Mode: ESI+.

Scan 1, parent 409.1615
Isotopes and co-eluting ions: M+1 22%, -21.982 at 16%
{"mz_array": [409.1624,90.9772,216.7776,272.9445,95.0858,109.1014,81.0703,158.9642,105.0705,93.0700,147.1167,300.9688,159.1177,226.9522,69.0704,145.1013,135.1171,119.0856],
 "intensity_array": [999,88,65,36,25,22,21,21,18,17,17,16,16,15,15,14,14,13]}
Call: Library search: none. Formula: undetermined. Low-mass fragments fit 159.1177 C12H15+, 147.1167 C11H15+, 145.1013 C11H13+, 135.1171 C10H15+, 119.0856 C9H11+, 109.1014 C8H13+, 105.0705 C8H9+, 95.0858 C7H11+, 93.0700 C7H9+, 81.0703 C6H9+, 69.0704 C5H9+. Retention 8.9 min. Energy setting: 40.

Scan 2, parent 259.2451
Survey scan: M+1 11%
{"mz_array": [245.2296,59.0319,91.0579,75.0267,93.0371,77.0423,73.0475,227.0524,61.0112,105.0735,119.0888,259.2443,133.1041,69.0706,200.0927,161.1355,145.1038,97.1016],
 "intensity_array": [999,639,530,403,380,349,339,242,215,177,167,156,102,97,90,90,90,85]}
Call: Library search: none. Formula: undetermined. Retention 8.9 min. Energy setting: 40.

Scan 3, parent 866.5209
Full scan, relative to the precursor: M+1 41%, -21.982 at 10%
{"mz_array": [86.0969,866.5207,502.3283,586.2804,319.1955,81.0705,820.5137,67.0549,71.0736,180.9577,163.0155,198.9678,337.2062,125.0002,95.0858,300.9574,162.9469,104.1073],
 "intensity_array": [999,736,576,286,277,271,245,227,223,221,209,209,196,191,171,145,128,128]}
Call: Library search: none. Formula: undetermined. Low-mass fragments fit 104.1073 C5H14NO+, 95.0858 C7H11+, 86.0969 C5H12N+, 81.0705 C6H9+, 67.0549 C5H7+. Retention 8.9 min. Energy setting: 40.

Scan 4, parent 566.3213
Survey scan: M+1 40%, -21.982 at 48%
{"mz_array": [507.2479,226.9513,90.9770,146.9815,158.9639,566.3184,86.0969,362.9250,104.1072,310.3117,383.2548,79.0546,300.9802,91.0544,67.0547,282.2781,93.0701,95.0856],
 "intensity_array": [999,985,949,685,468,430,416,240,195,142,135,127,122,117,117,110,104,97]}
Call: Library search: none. Formula: undetermined. Precursor loses C3H9N to 507.2479. Low-mass fragments fit 104.1072 C5H14NO+, 95.0856 C7H11+, 93.0701 C7H9+, 91.0544 C7H7+, 86.0969 C5H12N+, 79.0546 C6H7+, 67.0547 C5H7+. Possible markers: 104.1072 (choline). Retention 8.9 min. Energy setting: 40.

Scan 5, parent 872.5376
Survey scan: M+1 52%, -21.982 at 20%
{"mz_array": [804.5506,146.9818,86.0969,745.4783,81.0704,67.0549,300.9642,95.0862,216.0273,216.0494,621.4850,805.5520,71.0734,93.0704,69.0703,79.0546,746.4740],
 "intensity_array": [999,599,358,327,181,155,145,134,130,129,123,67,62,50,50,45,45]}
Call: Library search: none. Formula: undetermined. Low-mass fragments fit 95.0862 C7H11+, 86.0969 C5H12N+, 81.0704 C6H9+, 67.0549 C5H7+. Possible markers: 86.0969 (leucine or isoleucine immonium). Retention 8.9 min. Energy setting: 40.

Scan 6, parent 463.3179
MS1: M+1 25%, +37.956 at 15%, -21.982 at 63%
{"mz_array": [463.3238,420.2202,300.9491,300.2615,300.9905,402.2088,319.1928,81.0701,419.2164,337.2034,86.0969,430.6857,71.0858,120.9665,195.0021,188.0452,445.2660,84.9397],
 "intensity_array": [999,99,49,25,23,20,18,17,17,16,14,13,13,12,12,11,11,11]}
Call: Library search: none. Formula: undetermined. Low-mass fragments fit 86.0969 C5H12N+, 81.0701 C6H9+, 71.0858 C5H11+. Retention 8.9 min. Energy setting: 40.

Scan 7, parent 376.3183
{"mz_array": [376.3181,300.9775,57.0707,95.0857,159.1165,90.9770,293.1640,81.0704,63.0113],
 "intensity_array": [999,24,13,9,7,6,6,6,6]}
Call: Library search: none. Formula: undetermined. Low-mass fragments fit 159.1165 C12H15+, 95.0857 C7H11+, 81.0704 C6H9+, 57.0707 C4H9+. The spectrum may be mixed. Retention 8.9 min. Energy setting: 40.

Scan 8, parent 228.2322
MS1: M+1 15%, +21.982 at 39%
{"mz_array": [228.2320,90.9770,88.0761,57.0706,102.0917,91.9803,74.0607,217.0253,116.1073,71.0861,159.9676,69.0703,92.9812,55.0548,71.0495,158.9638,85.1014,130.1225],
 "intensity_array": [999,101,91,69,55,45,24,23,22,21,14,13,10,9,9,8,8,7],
 "ann": ["C14H30NO+ (precursor)","","C4H10NO+ loss of C10H20","C4H9+ loss of C10H21NO","C5H12NO+ loss of C9H18","","C3H8NO+ loss of C11H22","","C6H14NO+ loss of C8H16","C5H11+ loss of C9H19NO","","C5H9+ loss of C9H21NO","","C4H7+ loss of C10H23NO","C4H7O+ loss of C10H23N","","C6H13+ loss of C8H17NO","C7H16NO+ loss of C7H14"]}
Call: Ion formula C14H30NO+; adduct and structure open. Class: Fatty Acyls. Retention 8.9 min. Energy setting: 40.

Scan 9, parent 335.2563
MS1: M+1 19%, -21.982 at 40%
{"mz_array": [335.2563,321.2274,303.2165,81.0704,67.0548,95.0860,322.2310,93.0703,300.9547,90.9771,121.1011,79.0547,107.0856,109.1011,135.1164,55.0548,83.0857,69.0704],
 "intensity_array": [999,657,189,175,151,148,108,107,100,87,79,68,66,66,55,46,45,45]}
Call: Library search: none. Formula: undetermined. Low-mass fragments fit 135.1164 C10H15+, 121.1011 C9H13+, 109.1011 C8H13+, 107.0856 C8H11+, 95.0860 C7H11+, 93.0703 C7H9+, 83.0857 C6H11+, 81.0704 C6H9+, 79.0547 C6H7+, 69.0704 C5H9+, 67.0548 C5H7+, 55.0548 C4H7+. Retention 8.9 min. Energy setting: 40.

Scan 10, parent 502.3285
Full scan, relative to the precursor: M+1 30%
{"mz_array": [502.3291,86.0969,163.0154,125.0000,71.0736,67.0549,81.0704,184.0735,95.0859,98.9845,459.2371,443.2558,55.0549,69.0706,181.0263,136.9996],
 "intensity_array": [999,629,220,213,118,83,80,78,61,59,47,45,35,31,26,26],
 "ann": ["C26H49NO6P+ (precursor)","C5H12N+","C5H8O4P+","C2H6O4P+","","C5H7+","C6H9+","C5H15NO4P+","C7H11+","H4O4P+","","C23H40O6P+ loss of C3H9N","C4H7+","C5H9+","C5H10O5P+","C3H6O4P+"]}
Call: Ion C26H49NO6P+, likely [M+H]+ of C26H48NO6P; structure open. Retention 8.9 min. Energy setting: 40.

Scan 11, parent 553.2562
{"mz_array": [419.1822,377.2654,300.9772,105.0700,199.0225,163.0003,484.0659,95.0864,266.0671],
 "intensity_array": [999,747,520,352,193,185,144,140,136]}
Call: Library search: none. Formula: undetermined. Low-mass fragments fit 105.0700 C8H9+, 95.0864 C7H11+. The spectrum may be mixed. Retention 8.9 min. Energy setting: 40.

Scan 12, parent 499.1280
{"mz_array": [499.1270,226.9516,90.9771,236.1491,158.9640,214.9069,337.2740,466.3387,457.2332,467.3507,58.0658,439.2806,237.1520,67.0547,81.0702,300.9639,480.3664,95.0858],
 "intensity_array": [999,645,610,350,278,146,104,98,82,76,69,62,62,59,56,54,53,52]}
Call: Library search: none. Formula: undetermined. Low-mass fragments fit 95.0858 C7H11+, 81.0702 C6H9+, 67.0547 C5H7+, 58.0658 C3H8N+. The spectrum may be mixed. Retention 8.9 min. Energy setting: 40.

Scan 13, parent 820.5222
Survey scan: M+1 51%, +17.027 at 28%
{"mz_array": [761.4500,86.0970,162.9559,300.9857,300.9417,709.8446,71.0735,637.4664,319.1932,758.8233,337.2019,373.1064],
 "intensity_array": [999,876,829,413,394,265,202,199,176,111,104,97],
 "ann": ["C39H72KNaO8P+ loss of C3H9N","C5H12N+","","","","","","","","","C19H29O5+",""]}
Call: Best ion formula, uncertain: C42H81KNNaO8P+. Another ion of the same compound would help confirm this. Retention 8.9 min. Energy setting: 40.

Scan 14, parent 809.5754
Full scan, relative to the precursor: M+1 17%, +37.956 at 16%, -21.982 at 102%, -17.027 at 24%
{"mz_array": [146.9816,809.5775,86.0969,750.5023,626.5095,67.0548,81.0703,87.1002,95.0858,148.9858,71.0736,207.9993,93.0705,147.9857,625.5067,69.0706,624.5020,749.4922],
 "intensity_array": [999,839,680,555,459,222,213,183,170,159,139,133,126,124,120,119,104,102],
 "ann": ["C2H5NaO4P+","C43H83N2NaO8P+ (precursor)","C5H12N+","","","C5H7+","C6H9+","","C7H11+","","","C3H8NNaO6P+","C7H9+","","","C5H9+","C40H66NO4+ loss of C3H17NNaO4P",""]}
Call: Best ion formula, uncertain: C43H83N2NaO8P+. Another ion of the same compound would help confirm this. Retention 8.9 min. Energy setting: 40.

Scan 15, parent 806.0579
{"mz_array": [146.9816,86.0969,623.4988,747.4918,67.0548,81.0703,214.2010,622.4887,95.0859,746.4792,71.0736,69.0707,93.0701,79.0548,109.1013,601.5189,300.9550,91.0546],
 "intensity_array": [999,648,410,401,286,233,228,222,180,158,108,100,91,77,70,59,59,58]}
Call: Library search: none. Formula: undetermined. Low-mass fragments fit 109.1013 C8H13+, 95.0859 C7H11+, 93.0701 C7H9+, 91.0546 C7H7+, 86.0969 C5H12N+, 81.0703 C6H9+, 79.0548 C6H7+, 69.0707 C5H9+, 67.0548 C5H7+. Possible markers: 86.0969 (leucine or isoleucine immonium). The spectrum may be mixed. Retention 8.9 min. Energy setting: 40.

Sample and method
Sample origin: Triticum aestivum
Acquired on: Thermo Q Exactive HF-X Orbitrap
Sample: method: positive polarity, C18; strain: Zhoumai 22; extract: 80% methanol; material: grain; sample source: wheat grains; chromatography: Reversed phase; Thermo Hypersil GOLD C18 (100 x 2.1mm, 1.9um)
Project: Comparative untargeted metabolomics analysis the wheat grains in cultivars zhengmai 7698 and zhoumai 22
